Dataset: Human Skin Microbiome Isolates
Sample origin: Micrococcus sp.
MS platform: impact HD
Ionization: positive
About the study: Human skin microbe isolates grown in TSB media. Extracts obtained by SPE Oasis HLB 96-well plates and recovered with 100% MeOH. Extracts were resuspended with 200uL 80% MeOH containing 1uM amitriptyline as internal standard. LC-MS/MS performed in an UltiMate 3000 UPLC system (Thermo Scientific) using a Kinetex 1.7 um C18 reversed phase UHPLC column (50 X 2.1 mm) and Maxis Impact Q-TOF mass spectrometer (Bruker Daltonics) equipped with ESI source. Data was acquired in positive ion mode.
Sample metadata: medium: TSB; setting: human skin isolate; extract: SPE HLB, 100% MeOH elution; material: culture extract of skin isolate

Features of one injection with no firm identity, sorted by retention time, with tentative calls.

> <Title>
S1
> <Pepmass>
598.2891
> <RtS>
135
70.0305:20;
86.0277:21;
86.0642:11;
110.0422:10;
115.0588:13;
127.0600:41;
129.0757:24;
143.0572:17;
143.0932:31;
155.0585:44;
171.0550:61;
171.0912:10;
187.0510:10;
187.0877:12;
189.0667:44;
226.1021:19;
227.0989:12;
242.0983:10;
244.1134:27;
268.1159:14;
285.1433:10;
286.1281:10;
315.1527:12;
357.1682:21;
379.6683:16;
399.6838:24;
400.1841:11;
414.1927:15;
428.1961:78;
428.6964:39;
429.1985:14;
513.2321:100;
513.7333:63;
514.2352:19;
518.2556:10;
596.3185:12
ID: By mass alone: 171.0912 C11H11N2+, 143.0932 C5H11N4O+.

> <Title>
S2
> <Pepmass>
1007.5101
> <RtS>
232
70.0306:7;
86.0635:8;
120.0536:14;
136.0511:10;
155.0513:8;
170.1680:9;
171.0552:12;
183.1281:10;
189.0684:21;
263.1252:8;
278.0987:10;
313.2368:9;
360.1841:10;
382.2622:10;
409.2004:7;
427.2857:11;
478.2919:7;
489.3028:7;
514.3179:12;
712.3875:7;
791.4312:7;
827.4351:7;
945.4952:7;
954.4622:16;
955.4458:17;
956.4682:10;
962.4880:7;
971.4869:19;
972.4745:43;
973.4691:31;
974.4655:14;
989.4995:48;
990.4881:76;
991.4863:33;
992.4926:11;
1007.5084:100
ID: Neutral losses: H2O to 989.4995, 2 H2O to 971.4869.

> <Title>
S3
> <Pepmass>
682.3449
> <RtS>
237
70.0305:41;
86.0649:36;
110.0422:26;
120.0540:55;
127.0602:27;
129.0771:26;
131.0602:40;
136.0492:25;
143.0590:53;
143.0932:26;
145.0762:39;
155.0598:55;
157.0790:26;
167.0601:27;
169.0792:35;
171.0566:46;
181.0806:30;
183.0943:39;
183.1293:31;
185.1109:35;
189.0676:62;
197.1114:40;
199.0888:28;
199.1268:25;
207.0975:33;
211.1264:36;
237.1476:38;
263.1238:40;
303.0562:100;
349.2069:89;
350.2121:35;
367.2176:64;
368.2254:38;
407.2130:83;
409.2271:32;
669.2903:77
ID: Tentative composition C34H52NO13+. This ion alone may not settle the call. Some main peaks are unassigned, so the spectrum may be mixed.

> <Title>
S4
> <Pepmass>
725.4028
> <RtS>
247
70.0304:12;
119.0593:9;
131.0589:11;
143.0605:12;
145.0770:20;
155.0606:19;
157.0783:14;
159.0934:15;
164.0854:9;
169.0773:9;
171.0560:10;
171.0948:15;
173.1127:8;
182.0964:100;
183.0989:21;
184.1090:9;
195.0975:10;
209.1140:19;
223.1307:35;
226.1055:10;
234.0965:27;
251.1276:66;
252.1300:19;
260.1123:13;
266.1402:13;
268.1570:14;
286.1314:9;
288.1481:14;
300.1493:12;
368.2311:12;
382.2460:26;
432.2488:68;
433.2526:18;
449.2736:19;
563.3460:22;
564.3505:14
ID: By mass alone: 155.0606 C10H7N2+, 143.0605 C9H7N2+.

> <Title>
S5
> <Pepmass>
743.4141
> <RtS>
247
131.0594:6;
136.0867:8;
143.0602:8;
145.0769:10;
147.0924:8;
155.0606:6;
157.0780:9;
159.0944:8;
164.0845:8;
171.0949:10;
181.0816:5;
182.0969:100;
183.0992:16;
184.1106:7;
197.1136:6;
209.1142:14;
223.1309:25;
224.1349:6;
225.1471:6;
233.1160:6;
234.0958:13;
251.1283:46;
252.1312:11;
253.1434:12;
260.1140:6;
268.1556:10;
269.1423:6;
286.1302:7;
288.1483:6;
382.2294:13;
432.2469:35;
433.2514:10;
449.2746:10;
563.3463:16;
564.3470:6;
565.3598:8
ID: By mass alone: 155.0606 C10H7N2+, 143.0602 C9H7N2+, 136.0867 C7H10N3+.

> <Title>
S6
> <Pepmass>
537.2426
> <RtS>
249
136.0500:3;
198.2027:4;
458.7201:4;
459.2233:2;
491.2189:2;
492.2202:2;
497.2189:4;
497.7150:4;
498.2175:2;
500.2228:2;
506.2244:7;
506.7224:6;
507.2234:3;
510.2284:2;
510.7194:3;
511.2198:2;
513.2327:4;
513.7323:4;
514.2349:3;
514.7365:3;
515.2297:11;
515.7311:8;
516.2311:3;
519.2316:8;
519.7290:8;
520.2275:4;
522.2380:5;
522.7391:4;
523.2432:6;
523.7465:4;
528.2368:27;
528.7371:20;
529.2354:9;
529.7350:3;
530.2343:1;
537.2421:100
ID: Neutral losses: H2O to 519.2316. By mass alone: 136.0500 C6H6N3O+.

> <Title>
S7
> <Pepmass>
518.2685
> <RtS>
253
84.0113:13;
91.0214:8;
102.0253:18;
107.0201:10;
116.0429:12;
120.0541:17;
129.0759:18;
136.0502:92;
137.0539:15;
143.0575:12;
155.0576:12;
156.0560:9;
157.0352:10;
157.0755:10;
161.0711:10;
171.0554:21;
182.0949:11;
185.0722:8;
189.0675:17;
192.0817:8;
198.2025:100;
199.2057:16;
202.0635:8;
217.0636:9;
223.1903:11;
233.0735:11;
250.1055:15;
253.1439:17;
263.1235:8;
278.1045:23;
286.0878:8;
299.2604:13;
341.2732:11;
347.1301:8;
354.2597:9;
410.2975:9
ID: By mass alone: 157.0755 C10H9N2+, 156.0560 C9H6N3+.

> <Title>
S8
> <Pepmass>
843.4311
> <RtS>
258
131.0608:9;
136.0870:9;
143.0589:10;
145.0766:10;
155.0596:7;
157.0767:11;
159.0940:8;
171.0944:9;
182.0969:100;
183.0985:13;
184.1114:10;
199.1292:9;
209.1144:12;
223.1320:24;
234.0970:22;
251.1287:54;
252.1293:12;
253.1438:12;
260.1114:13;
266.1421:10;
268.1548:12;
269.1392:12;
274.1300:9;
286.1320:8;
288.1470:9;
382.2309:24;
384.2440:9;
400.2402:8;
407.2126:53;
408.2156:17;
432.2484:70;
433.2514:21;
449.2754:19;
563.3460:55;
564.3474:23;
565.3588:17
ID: By mass alone: 136.0870 C7H10N3+, 131.0608 C8H7N2+.

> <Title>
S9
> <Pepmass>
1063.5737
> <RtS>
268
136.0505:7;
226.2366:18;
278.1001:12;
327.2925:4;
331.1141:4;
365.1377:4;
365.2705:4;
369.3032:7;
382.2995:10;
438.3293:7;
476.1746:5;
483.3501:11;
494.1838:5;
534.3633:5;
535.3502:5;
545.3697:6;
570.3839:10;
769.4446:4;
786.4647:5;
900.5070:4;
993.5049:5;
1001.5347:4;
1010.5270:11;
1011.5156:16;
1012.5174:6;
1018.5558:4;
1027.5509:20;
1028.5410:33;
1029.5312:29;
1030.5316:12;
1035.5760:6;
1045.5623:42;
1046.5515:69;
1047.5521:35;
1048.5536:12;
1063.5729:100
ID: Neutral losses: H2O to 1045.5623, 2 H2O to 1027.5509.

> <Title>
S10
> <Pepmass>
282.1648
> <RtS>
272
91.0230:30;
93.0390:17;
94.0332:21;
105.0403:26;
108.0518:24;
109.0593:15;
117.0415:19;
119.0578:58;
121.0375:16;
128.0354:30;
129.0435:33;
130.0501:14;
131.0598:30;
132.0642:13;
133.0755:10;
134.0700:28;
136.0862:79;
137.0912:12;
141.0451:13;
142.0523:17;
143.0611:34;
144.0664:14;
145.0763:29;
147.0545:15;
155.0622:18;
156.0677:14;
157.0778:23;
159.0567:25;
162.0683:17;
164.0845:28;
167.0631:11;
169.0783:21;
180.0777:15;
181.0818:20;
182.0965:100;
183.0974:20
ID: By mass alone: 133.0755 C8H9N2+.

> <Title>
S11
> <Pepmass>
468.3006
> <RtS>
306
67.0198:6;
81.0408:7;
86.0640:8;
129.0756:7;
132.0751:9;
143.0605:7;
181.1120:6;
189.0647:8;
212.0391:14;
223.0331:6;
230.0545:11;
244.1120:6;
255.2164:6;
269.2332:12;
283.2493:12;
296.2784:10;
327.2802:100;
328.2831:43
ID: Neutral losses: C2H8NO4P to 327.2802. By mass alone: 143.0605 C9H7N2+.
